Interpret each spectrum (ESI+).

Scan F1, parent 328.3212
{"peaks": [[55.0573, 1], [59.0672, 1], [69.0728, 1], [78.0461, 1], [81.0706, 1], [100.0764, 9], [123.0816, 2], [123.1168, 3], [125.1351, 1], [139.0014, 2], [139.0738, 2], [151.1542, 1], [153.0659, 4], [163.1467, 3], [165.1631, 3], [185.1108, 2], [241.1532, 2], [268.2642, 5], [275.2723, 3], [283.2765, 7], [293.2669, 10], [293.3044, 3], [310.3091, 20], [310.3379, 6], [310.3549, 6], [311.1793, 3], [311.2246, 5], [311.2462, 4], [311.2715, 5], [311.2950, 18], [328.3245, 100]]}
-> Precursor loses NH3 to 311.2950. Small ions: 123.1168 C9H15+, 100.0764 C5H10NO+, 81.0706 C6H9+. Formula: undetermined. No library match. tR 2.4 min.

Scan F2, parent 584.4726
{"peaks": [[89.0592, 2, "C4H9O2+"], [133.0843, 3], [177.1135, 3], [221.1346, 1], [242.2823, 2], [283.1732, 1], [285.2792, 2, "C18H37O2+"], [327.2020, 1, "C14H31O8+"], [371.2291, 14, "C16H35O9+"], [526.3740, 5], [567.4470, 12, "C30H63O9+ (NH3 lost)"], [582.6036, 1], [582.6378, 1], [584.4719, 100, "precursor"]]}
-> [M+NH4]+ of C30H62O9; a weak lead is CCCCCCCCCCCCCCOCCOCCOCCOCCOCCOCCOCCOCCO or something close to it. Likely class: Organooxygen compounds. Estimated probability 0.51. tR 2.4 min.
Structure candidates for C30H62O9 [M+NH4]+, most likely first: CCCCCCCCCCCCCCOCCOCCOCCOCCOCCOCCOCCOCCO (39%) | CCCCCCCCCCCCC(C)OCCOCCOCCOCCOCCOCCOCCOCCO (in silico) (5%) | other (56%)

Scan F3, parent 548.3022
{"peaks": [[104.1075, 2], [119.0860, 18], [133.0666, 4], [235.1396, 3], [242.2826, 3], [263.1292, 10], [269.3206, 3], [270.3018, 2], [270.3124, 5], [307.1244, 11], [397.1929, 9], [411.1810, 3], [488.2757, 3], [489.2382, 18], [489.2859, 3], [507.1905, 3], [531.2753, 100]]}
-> Precursor loses NH3 to 531.2753. Small ions: 119.0860 C9H11+. Formula: undetermined. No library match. tR 2.3 min.

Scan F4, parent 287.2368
{"peaks": [[55.0582, 1], [57.0709, 1], [67.0571, 1], [69.0732, 3], [77.0394, 2, "C6H5+"], [81.0706, 3, "C6H9+"], [83.0867, 4], [85.1011, 1], [95.0858, 1, "C7H11+"], [105.0719, 1], [107.0496, 12, "C7H7O+"], [107.0703, 1], [109.1004, 6, "C8H13+"], [119.0829, 1], [121.0656, 4, "C8H9O+"], [132.0611, 1], [133.0637, 6], [135.0806, 23, "C9H11O+"], [147.0824, 5], [149.0966, 8, "C10H13O+"], [159.0787, 1], [161.0949, 7], [163.1197, 2], [165.1629, 3, "C12H21+"], [173.0941, 1], [175.1102, 7], [177.1280, 2, "C12H17O+"], [189.1283, 3, "C13H17O+ (C7H14 lost)"], [203.1397, 5], [217.1580, 4, "C15H21O+ (C5H10 lost)"], [231.1727, 6], [245.1528, 1], [252.2011, 1], [270.2547, 4], [270.2865, 1], [287.2369, 100, "precursor"]]}
-> Likely formula C20H30O ([M+H]+, ion C20H31O+). Estimated probability 0.85. tR 2.4 min.

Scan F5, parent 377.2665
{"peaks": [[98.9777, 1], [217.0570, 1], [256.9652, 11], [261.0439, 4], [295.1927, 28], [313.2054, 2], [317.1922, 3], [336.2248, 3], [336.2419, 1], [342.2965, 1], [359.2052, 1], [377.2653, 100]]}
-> Tentative composition C21H38NaO4+. This ion alone may not settle the call. tR 2.3 min.

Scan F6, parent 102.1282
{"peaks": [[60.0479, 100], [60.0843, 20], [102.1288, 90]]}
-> Tentative composition C6H16N+. tR 2.3 min.

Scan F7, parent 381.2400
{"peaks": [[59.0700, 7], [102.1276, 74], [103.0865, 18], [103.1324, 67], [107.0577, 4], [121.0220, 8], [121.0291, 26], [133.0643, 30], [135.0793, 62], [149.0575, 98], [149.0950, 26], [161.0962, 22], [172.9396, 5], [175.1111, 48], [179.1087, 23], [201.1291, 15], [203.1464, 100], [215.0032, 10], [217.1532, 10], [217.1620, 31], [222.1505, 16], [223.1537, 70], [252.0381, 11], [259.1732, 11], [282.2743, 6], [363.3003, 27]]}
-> Small ions: 103.0865 C4H11N2O+, 102.1276 C6H16N+. Formula: undetermined. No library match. tR 2.3 min.

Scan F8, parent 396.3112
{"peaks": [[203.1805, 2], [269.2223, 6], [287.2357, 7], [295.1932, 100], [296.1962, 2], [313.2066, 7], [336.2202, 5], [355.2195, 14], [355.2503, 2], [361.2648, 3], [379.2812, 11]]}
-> Tentative composition C23H42NO4+. This scan alone may not settle the call. tR 2.2 min.

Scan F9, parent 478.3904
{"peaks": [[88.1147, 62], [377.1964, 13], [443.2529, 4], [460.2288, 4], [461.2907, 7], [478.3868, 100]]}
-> Tentative composition C29H52NO4+. This scan alone may not settle the call. tR 2.4 min.

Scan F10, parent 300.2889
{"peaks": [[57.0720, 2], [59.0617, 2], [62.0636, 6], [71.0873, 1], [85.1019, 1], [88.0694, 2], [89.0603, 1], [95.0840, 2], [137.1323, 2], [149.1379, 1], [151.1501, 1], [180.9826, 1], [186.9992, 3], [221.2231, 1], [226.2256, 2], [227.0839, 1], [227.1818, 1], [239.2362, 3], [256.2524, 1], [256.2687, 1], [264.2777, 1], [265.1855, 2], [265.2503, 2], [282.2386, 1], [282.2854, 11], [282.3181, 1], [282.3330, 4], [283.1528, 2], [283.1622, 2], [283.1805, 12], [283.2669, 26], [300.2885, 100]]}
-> Tentative composition C18H38NO2+. This scan alone may not settle the call. tR 2.3 min.

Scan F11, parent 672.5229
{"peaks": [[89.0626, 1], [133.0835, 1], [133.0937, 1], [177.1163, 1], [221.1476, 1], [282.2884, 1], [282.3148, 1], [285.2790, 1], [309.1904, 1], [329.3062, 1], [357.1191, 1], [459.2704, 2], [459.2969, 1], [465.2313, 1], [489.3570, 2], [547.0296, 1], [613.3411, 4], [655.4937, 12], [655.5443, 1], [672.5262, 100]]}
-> Tentative composition C34H74NO11+. This scan alone may not settle the call. tR 2.3 min.

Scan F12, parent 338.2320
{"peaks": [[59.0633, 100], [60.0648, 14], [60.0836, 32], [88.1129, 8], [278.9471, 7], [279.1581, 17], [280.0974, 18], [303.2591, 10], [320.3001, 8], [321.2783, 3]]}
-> Precursor loses C3H9N to 279.1581. Small ions: 88.1129 C5H14N+. Formula: undetermined. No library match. tR 2.4 min.

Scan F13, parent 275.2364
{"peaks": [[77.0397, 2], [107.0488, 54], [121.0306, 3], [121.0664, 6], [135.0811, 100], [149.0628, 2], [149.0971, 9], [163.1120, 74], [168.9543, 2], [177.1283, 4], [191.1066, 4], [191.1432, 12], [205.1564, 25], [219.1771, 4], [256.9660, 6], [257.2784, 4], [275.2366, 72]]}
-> Tentative formulas, best first: C19H31O+ 0.88. If C19H31O+: fragment formulas: 191.1432 C13H19O+, 177.1283 C12H17O+, 163.1120 C11H15O+, 135.0811 C9H11O+, 107.0488 C7H7O+. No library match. tR 2.2 min.

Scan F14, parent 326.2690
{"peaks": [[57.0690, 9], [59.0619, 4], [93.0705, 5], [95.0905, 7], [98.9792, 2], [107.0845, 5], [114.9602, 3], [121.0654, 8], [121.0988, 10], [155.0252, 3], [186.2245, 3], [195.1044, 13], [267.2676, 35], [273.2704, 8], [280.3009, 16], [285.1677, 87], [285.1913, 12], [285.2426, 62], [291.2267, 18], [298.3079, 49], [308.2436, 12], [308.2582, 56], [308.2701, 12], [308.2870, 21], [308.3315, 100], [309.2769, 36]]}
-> Precursor loses H2O to 308.2582. Small ions: 121.0654 C8H9O+, 57.0690 C4H9+. Formula: undetermined. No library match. tR 2.2 min.

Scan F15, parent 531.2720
{"peaks": [[59.0606, 1], [117.0750, 1], [119.0858, 26, "C9H11+"], [133.0681, 5], [135.0775, 1], [157.0953, 1], [199.1152, 1], [217.1270, 1], [235.1451, 3], [237.1580, 1], [243.0972, 1], [243.1053, 1], [253.1449, 1], [261.1172, 1], [263.1206, 1], [263.1320, 3], [307.1171, 1, "C16H19O6+"], [307.1255, 4], [381.2055, 1], [385.1995, 1], [397.1893, 2], [397.2124, 2], [411.1754, 2], [411.1921, 1], [471.0583, 1], [472.2820, 1], [472.3044, 1], [531.2741, 100, "precursor"]]}
-> Tentative composition C33H39O6+. This ion alone may not settle the call. Estimated probability 0.74. tR 2.2 min.

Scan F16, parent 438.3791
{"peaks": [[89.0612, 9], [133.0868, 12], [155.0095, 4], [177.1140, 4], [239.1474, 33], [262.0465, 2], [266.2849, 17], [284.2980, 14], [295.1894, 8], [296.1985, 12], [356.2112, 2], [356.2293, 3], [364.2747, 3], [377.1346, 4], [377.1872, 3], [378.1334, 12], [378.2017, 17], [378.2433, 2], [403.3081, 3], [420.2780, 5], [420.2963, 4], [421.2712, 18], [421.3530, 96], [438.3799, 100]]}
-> Likely formula C23H48O6 ([M+NH4]+, ion C23H52NO6+). tR 2.2 min.

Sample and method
Species: Mus musculus
Time: 16 weeks of age
Strain: C57BL/6
Material: dorsal root ganglia
Treatment: high-fat diet
Project: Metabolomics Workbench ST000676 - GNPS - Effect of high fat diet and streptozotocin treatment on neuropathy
